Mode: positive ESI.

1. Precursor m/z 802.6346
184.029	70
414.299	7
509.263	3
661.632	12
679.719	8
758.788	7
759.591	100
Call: C45H89NO8P+; most likely C45H88NO8P as [M+H]+. No structure assigned. Likely class: Glycerophospholipids. A better scan would help confirm this. Observed at 22.9 min.
Peak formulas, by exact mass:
  184.029 C8H9O3P+•
  414.299 C19H45NO6P+
  759.591 C43H84O8P+ (loss of C2H5N)

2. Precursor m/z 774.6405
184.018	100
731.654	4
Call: Tentative composition C44H89NO7P+. A better scan would help confirm this. Some main peaks are unassigned, so the spectrum may be mixed. Observed at 23.2 min.

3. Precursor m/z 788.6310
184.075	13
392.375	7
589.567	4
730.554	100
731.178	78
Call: A weak lead: SM 38:3;O3, C43H83N2O7P, [M+NH4]+. Observed at 23.2 min.
Peak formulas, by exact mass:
  184.075 C5H15NO4P+
  730.554 C39H77N3O7P+ (loss of C4H10)

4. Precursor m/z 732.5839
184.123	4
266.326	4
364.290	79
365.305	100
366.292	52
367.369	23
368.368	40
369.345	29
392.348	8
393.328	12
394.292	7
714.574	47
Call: Tentative composition C41H81NO7P+. The selected precursor is its M+2 isotope peak. Observed at 23.1 min.

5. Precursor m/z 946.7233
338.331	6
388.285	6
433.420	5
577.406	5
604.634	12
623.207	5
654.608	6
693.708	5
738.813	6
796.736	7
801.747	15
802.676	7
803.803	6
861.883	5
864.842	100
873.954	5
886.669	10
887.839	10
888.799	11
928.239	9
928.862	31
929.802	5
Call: Tentative composition C52H100NO13+. A better scan would help confirm this. Some main peaks are unassigned, so the spectrum may be mixed. Observed at 23.3 min.

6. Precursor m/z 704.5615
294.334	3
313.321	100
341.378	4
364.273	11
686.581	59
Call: Tentative composition C39H79NO7P+. A better scan would help confirm this. Some main peaks are unassigned, so the spectrum may be mixed. Observed at 23.1 min.

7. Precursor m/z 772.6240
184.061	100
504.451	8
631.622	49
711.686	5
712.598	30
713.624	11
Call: Tentative composition C44H87NO7P+. Likely class: Glycerophospholipids. Observed at 22.9 min.
Peak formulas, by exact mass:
  184.061 C8H10NO4+
  713.624 C43H86O5P+ (loss of CHNO2)

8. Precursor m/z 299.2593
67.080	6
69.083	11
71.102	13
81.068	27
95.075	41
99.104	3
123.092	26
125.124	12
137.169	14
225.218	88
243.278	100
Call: Tentative composition C18H35O3+. A better scan would help confirm this. Some main peaks are unassigned, so the spectrum may be mixed. Observed at 22.8 min.

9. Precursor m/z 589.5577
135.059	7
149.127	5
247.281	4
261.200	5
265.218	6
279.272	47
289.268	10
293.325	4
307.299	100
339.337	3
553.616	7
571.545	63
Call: Tentative composition C39H73O3+. A better scan would help confirm this. Observed at 23.1 min.

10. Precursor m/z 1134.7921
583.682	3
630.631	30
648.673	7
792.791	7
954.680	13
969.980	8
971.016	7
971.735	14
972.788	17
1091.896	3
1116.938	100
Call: Tentative composition C60H112NO18+. Observed at 22.9 min.

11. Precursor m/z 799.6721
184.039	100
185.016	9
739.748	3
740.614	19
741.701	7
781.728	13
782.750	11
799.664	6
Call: Tentative composition C46H92N2O6P+. A better scan would help confirm this. Observed at 22.8 min.

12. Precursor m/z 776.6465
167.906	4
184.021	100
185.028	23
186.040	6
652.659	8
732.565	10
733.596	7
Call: Tentative composition C44H89NO7P+. The selected precursor is its M+2 isotope peak. Observed at 23.2 min.

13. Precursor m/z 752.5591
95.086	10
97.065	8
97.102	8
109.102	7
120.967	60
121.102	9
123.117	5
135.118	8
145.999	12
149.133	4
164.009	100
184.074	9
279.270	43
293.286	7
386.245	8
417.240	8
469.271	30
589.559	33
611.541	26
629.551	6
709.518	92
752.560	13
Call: Tentative composition C41H80NNaO7P+. A better scan would help confirm this. Observed at 23.1 min.
Peak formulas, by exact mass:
  95.086 C7H11+
  97.065 C6H9O+
  97.102 C7H13+
  109.102 C8H13+
  121.102 C9H13+
  123.117 C9H15+
  135.118 C10H15+
  145.999 C2H6NNaO3P+
  149.133 C11H17+
  164.009 C2H8NNaO4P+
  279.270 C19H35O+
  293.286 C20H37O+
  386.245 C18H38NNaO4P+
  417.240 C19H39NaO6P+
  469.271 C23H43NaO6P+
  589.559 C39H73O3+ (loss of C2H7NNaO4P)
  611.541 C39H72NaO3+ (loss of C2H8NO4P)
  629.551 C39H74NaO4+ (loss of C2H6NO3P)
  709.518 C39H75NaO7P+ (loss of C2H5N)
  752.560 C41H80NNaO7P+ precursor

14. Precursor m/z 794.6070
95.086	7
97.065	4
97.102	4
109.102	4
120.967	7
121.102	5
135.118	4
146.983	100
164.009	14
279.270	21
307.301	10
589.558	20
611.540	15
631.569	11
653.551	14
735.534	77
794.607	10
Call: A weak lead: PC O-36:2, C44H86NO7P, [M+Na]+. Observed at 22.8 min.
Peak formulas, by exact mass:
  95.086 C7H11+
  97.065 C6H9O+
  109.102 C8H13+
  121.102 C9H13+
  135.118 C10H15+
  146.983 C2H5NaO4P+
  164.009 C2H8NNaO4P+
  279.270 C19H35O+
  307.301 C21H39O+
  589.558 C39H73O3+
  735.534 C41H77NaO7P+ (loss of C3H9N)
  794.607 C44H86NNaO7P+ precursor

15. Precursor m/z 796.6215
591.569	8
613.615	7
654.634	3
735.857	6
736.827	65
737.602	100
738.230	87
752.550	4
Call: Tentative composition C44H88NNaO7P+. A better scan would help confirm this. Some main peaks are unassigned, so the spectrum may be mixed. Observed at 23.0 min.

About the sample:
Source: Homo sapiens
Mass spectrometer: LTQ Orbitrap Velos
Preparation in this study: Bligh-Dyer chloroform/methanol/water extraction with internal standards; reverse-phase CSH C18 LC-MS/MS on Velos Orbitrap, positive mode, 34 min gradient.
Material: cells
Time: 48 h
Treatment: viral protein NSP1 plasmid
Strain: HEK293T
Dataset: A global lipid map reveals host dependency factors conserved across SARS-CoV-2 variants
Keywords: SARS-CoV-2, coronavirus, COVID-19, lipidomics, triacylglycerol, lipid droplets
